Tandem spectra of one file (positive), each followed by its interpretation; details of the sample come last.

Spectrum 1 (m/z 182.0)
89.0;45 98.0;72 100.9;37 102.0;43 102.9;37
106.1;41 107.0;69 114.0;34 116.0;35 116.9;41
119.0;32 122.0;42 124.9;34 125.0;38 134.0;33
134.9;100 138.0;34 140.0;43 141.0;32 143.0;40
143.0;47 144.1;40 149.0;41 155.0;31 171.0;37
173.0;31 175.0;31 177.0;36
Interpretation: Likely inorganic or metal-containing ion. RT 1.3 min.

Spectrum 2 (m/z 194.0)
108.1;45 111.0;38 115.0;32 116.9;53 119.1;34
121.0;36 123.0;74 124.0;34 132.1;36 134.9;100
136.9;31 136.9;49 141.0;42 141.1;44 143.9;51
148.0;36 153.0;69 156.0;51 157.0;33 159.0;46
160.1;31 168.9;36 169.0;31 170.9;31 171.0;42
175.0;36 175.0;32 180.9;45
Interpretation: Likely inorganic or metal-containing ion. RT 1.3 min.

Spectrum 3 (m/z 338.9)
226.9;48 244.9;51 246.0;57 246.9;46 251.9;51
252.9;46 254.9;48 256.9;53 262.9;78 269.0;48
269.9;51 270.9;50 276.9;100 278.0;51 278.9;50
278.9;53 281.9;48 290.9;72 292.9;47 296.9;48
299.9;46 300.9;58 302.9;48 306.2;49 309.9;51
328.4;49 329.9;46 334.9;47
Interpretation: Likely inorganic or metal-containing ion. RT 1.3 min.
